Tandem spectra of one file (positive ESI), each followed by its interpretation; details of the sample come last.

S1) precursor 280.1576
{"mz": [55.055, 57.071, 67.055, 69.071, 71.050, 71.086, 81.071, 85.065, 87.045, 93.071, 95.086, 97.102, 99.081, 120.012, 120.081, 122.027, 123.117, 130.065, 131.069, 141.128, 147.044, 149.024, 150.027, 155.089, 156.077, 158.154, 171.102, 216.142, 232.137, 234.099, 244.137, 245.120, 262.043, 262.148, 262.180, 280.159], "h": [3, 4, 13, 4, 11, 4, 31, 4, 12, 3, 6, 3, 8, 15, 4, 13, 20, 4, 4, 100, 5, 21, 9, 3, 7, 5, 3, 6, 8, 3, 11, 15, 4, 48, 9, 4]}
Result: [M+H]+ of C12H25NO4S; best candidate, uncertain: S-(1,4-dihydroxynonan-3-yl)-cysteine, CCCCCC(O)C(CCO)SCC(N)C(=O)O. Likely class: Carboxylic acids and derivatives. (p = 0.55). tR 9.7 min.
Chance of each structure for C12H25NO4S [M+H]+: S-(1,4-dihydroxynonan-3-yl)-cysteine, CCCCCC(O)C(CCO)SCC(N)C(=O)O 0.55; not listed 0.45
Peaks: 280.159 C12H26NO4S+ (precursor); 262.148 C12H24NO3S+ (H2O lost); 244.137 C12H22NO2S+ (2 H2O lost); 232.137 C11H22NO2S+ (CH4O2 lost); 216.142 C11H22NOS+ (CH2O2 + H2O lost); 158.154 C9H20NO+; 141.128 C9H17O+; 130.065 C9H8N+; 123.117 C9H15+; 122.027 C3H8NO2S+; 120.081 C8H10N+; 120.012 C3H6NO2S+; 99.081 C6H11O+; 95.086 C7H11+; 87.045 C4H7O2+; 81.071 C6H9+; 71.050 C4H7O+; 69.071 C5H9+; 67.055 C5H7+; 57.071 C4H9+

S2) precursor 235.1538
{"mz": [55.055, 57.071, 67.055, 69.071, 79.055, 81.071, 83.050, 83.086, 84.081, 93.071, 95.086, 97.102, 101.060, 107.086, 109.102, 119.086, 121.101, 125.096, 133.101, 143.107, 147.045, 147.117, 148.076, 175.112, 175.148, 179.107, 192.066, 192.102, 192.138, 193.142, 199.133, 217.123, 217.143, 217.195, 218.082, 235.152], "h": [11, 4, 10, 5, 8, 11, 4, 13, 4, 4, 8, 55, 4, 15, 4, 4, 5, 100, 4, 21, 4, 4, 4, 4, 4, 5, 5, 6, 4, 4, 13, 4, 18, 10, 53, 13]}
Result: Tentatively the lipid MG 8:0;O (C11H22O5, [M+H]+). (p = 0.72). tR 9.9 min.
Peaks: 217.143 C11H21O4+ (H2O lost); 199.133 C11H19O3+ (2 H2O lost); 143.107 C8H15O2+ (C3H8O3 lost); 125.096 C8H13O+; 121.101 C9H13+; 119.086 C9H11+; 109.102 C8H13+; 107.086 C8H11+; 97.102 C7H13+; 95.086 C7H11+; 83.086 C6H11+; 83.050 C5H7O+; 81.071 C6H9+; 79.055 C6H7+; 69.071 C5H9+; 67.055 C5H7+; 55.055 C4H7+

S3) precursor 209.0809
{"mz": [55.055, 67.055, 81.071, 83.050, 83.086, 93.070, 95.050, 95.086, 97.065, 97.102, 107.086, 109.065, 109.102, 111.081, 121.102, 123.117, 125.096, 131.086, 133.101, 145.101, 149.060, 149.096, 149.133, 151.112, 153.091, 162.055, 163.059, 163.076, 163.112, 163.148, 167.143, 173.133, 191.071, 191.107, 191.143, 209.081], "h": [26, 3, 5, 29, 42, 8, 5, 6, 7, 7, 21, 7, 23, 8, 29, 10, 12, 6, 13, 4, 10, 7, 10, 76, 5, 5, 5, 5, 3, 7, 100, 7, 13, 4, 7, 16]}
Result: Ion formula C11H13O4+; adduct and structure open. tR 9.5 min.

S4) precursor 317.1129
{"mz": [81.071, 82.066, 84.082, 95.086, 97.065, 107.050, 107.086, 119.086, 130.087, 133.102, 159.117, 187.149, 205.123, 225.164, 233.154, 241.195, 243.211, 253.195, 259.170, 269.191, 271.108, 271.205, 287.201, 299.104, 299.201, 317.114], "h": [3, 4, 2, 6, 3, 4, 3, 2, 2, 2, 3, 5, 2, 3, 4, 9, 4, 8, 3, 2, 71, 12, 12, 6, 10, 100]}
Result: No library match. Formula candidates: C16H17N2O5+ (50% of fragment height). Top candidate: [M+H]+ of C16H16N2O5. Under C16H17N2O5+: peaks explained: 299.104 C16H15N2O4+, 271.108 C15H15N2O3+, 159.117 C12H15+, 107.086 C8H11+, 107.050 C7H7O+, 95.086 C7H11+, 82.066 C5H8N+. Precursor loses CH2O2 to 271.108. tR 9.9 min.

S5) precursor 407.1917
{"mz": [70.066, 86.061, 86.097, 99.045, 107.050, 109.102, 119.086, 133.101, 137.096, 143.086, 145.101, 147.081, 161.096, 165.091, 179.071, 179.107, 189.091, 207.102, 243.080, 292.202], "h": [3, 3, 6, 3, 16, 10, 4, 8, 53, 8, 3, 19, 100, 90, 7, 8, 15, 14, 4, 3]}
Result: [M+H]+ of C18H30O10; a weak lead is CC(=CC=CCC(C)C(O)CC(=O)O)C(=O)OCC(O)C(O)C(O)C(O)CO or something close to it. (p = 0.51). tR 9.7 min.
Chance of each structure for C18H30O10 [M+H]+: CC(=CC=CCC(C)C(O)CC(=O)O)C(=O)OCC(O)C(O)C(O)C(O)CO 0.47; not listed 0.53
Peaks: 207.102 C12H15O3+; 189.091 C12H13O2+; 179.107 C11H15O2+; 179.071 C10H11O3+; 165.091 C10H13O2+; 161.096 C11H13O+; 147.081 C10H11O+; 143.086 C11H11+; 137.096 C9H13O+; 133.101 C10H13+; 109.102 C8H13+; 107.050 C7H7O+

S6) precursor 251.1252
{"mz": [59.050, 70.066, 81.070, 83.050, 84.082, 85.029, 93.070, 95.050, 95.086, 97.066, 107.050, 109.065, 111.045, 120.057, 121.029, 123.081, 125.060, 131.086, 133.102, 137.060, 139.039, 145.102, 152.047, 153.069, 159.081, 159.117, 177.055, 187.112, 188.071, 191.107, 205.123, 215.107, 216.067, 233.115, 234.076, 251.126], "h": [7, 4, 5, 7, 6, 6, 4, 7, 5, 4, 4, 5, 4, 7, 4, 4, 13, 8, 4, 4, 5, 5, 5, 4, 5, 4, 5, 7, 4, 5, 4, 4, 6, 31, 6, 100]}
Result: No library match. Formula candidates: C9H19N2O6+ (68% of fragment height). Precursor loses H2O to 233.115. By mass alone: 125.060 C7H9O2+, 123.081 C8H11O+, 111.045 C6H7O2+, 109.065 C7H9O+, 97.066 C6H9O+, 95.086 C7H11+, 95.050 C6H7O+, 93.070 C7H9+, 85.029 C4H5O2+, 84.082 C5H10N+, 83.050 C5H7O+, 81.070 C6H9+, 70.066 C4H8N+, 59.050 C3H7O+. Commonly read as 84.082 (lysine or pipecolate immonium), though other structures fit. tR 9.7 min.

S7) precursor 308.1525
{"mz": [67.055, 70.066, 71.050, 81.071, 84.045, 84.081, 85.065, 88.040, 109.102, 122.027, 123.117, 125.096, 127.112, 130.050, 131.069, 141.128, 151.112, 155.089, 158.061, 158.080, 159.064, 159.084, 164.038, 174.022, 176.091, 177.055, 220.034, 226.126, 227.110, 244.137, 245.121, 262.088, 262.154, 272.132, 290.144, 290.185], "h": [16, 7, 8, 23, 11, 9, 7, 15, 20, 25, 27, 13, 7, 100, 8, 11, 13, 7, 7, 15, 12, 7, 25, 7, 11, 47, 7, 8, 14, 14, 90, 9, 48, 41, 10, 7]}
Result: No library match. No formula scored well. Precursor loses 2 H2O to 272.132, CH2O2 + H2O to 244.137. By mass alone: 130.050 C5H8NO3+, 127.112 C8H15O+, 123.117 C9H15+, 109.102 C8H13+, 88.040 C3H6NO2+, 85.065 C5H9O+, 84.081 C5H10N+, 84.045 C4H6NO+, 81.071 C6H9+, 71.050 C4H7O+, 70.066 C4H8N+, 67.055 C5H7+. tR 9.7 min.

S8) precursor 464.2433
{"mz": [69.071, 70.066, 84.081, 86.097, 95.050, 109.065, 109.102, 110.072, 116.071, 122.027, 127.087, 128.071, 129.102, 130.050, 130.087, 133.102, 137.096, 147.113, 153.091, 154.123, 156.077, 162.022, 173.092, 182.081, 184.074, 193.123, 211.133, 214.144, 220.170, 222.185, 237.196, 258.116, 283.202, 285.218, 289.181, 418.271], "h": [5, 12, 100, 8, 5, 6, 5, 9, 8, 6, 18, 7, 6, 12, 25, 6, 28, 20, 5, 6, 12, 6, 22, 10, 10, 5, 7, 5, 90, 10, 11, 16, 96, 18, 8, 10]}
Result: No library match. No formula scored well. By mass alone: 173.092 C7H13N2O3+, 156.077 C6H10N3O2+, 147.113 C6H15N2O2+, 133.102 C10H13+, 130.050 C5H8NO3+, 128.071 C6H10NO2+, 116.071 C5H10NO2+, 110.072 C5H8N3+, 109.065 C7H9O+, 95.050 C6H7O+, 86.097 C5H12N+, 84.081 C5H10N+, 70.066 C4H8N+, 69.071 C5H9+. Commonly read as 84.081 (lysine or pipecolate immonium), though other structures fit. tR 9.8 min.

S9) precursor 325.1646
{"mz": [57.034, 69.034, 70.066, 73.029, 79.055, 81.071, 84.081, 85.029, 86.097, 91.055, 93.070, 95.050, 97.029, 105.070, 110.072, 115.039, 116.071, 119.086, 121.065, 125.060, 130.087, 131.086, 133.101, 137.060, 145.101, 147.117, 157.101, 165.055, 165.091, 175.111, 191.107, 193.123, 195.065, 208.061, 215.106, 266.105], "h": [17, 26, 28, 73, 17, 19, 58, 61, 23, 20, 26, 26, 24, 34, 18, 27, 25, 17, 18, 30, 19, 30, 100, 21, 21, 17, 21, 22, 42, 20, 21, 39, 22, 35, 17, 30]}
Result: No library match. No formula scored well. Precursor loses C5H8O4 to 193.123, C6H12O6 to 145.101. By mass alone: 157.101 C12H13+, 147.117 C11H15+, 145.101 C11H13+, 133.101 C10H13+, 131.086 C10H11+, 130.087 C6H12NO2+, 119.086 C9H11+, 116.071 C5H10NO2+, 115.039 C5H7O3+, 105.070 C8H9+, 97.029 C5H5O2+, 95.050 C6H7O+, 93.070 C7H9+, 91.055 C7H7+, 86.097 C5H12N+, 85.029 C4H5O2+, 84.081 C5H10N+, 81.071 C6H9+, 79.055 C6H7+, 73.029 C3H5O2+, 70.066 C4H8N+, 69.034 C4H5O+, 57.034 C3H5O+. Commonly read as 91.055 (benzyl or tropylium), 86.097 (leucine or isoleucine immonium), 84.081 (lysine or pipecolate immonium), though other structures fit. tR 9.5 min.

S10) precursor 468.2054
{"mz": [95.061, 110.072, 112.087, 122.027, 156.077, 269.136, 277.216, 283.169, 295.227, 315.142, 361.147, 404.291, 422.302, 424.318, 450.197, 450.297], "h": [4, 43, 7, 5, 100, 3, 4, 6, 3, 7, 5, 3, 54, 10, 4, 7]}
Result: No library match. No formula scored well. By mass alone: 156.077 C6H10N3O2+, 112.087 C5H10N3+, 110.072 C5H8N3+. Commonly read as 110.072 (histidine immonium), though other structures fit. tR 9.9 min.

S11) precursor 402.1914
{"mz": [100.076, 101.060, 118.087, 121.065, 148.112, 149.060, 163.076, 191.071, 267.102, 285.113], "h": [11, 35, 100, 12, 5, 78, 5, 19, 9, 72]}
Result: Best ion formula, uncertain: C22H28NO6+. (p = 0.70). tR 9.7 min.
Peaks: 285.113 C17H17O4+; 267.102 C17H15O3+; 191.071 C11H11O3+; 163.076 C10H11O2+; 149.060 C9H9O2+; 148.112 C10H14N+; 121.065 C8H9O+; 118.087 C5H12NO2+; 101.060 C5H9O2+; 100.076 C5H10NO+

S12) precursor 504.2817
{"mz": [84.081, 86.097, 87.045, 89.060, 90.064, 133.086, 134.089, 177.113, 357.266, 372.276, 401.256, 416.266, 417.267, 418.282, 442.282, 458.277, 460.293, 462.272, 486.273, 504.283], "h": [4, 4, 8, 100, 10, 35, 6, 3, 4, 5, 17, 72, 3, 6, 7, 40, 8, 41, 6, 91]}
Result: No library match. Formula candidates: C24H42NO10+ (90% of fragment height). Top candidate: [M+H]+ of C24H41NO10. Under C24H42NO10+: assigned ions: 486.273 C24H40NO9+, 462.272 C22H40NO9+, 460.293 C23H42NO8+, 458.277 C23H40NO8+, 442.282 C23H40NO7+, 418.282 C21H40NO7+, 416.266 C21H38NO7+, 401.256 C21H37O7+, 372.276 C20H38NO5+, 357.266 C20H37O5+, 133.086 C6H13O3+, 89.060 C4H9O2+, 87.045 C4H7O2+. Precursor loses C2H2O to 462.272, CH2O2 to 458.277. tR 9.7 min.

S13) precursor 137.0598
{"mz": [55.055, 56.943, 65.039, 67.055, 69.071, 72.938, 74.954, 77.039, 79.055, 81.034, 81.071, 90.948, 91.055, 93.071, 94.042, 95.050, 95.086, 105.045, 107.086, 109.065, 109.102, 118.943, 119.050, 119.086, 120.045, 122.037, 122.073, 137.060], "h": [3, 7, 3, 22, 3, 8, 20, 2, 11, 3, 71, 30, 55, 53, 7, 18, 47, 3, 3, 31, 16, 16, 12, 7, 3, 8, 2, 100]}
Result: Likely formula C8H8O2 ([M+H]+, ion C8H9O2+). (p = 0.81). tR 9.8 min.
Peaks: 137.060 C8H9O2+ (precursor); 122.037 C7H6O2+•; 119.050 C8H7O+ (H2O lost); 109.065 C7H9O+ (CO lost); 95.050 C6H7O+ (C2H2O lost); 94.042 C6H6O+•; 93.071 C7H9+ (CO2 lost); 91.055 C7H7+ (CH2O2 lost); 81.071 C6H9+ (C2O2 lost); 81.034 C5H5O+ (C3H4O lost); 79.055 C6H7+ (C2H2O2 lost); 67.055 C5H7+ (C3H2O2 lost); 65.039 C5H5+ (C3H4O2 lost)

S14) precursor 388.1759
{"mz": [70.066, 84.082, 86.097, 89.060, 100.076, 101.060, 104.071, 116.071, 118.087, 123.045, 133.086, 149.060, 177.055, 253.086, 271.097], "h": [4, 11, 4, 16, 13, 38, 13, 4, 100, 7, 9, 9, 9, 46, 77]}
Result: Best ion formula, uncertain: C21H26NO6+. (p = 0.67). tR 9.6 min.
Peaks: 271.097 C16H15O4+; 253.086 C16H13O3+; 177.055 C10H9O3+; 149.060 C9H9O2+; 123.045 C7H7O2+; 118.087 C5H12NO2+; 116.071 C5H10NO2+; 104.071 C4H10NO2+; 101.060 C5H9O2+; 100.076 C5H10NO+; 84.082 C5H10N+; 70.066 C4H8N+

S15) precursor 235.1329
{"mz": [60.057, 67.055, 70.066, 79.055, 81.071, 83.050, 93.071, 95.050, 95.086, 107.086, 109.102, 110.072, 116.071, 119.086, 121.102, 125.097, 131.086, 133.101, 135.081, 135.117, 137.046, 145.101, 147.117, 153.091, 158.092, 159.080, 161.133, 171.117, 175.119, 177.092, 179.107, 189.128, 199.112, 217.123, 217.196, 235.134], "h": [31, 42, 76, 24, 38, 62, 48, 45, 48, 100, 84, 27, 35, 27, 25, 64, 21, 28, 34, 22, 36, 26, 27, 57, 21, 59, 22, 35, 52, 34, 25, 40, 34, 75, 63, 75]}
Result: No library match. No formula scored well. Precursor loses H2O to 217.123, 2 H2O to 199.112, CH2O2 to 189.128, CH2O2 + H2O to 171.117. By mass alone: 171.117 C13H15+, 161.133 C12H17+, 147.117 C11H15+, 145.101 C11H13+, 135.117 C10H15+, 133.101 C10H13+, 131.086 C10H11+, 125.097 C8H13O+, 121.102 C9H13+, 119.086 C9H11+, 109.102 C8H13+, 107.086 C8H11+, 95.086 C7H11+, 95.050 C6H7O+, 93.071 C7H9+, 83.050 C5H7O+, 81.071 C6H9+, 79.055 C6H7+, 70.066 C4H8N+, 67.055 C5H7+. Commonly read as 70.066 (proline immonium), though other structures fit. tR 9.7 min.

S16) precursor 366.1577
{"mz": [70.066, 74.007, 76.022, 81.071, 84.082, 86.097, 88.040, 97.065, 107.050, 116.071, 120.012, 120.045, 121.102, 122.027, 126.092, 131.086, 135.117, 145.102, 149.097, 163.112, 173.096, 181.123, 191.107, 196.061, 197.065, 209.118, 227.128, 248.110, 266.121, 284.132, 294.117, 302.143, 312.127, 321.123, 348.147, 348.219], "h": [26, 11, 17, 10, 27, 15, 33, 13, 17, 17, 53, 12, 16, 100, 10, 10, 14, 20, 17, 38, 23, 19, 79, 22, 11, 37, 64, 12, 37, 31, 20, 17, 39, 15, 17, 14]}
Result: Best ion formula, uncertain: C15H28NO7S+. (p = 0.59). tR 9.6 min.
Peaks: 348.147 C15H26NO6S+ (H2O lost); 312.127 C15H22NO4S+ (3 H2O lost); 302.143 C14H24NO4S+ (CH2O2 + H2O lost); 294.117 C15H20NO3S+ (H8O4 lost); 284.132 C14H22NO3S+ (CH6O4 lost); 266.121 C14H20NO2S+; 227.128 C12H19O4+; 209.118 C12H17O3+; 197.065 C10H13O2S+; 196.061 C9H10NO4+; 191.107 C12H15O2+; 181.123 C11H17O2+; 173.096 C12H13O+; 163.112 C11H15O+; 149.097 C10H13O+; 145.102 C11H13+; 135.117 C10H15+; 131.086 C10H11+; 126.092 C7H12NO+; 122.027 C3H8NO2S+; 121.102 C9H13+; 120.045 C7H6NO+; 120.012 C3H6NO2S+; 116.071 C5H10NO2+; 107.050 C7H7O+; 97.065 C6H9O+; 88.040 C3H6NO2+; 86.097 C5H12N+; 84.082 C5H10N+; 81.071 C6H9+; 76.022 C2H6NS+; 74.007 C2H4NS+; 70.066 C4H8N+

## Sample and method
Organism or sample type: Mus musculus
MS platform: Q-Exactive
Study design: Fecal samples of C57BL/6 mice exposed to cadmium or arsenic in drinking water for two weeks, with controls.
Material: feces
Strain: C57BL/6
Medium: drinking water
Method: nanoLC Q-Exactive positive DDA
Time: 2 weeks exposure
Dataset: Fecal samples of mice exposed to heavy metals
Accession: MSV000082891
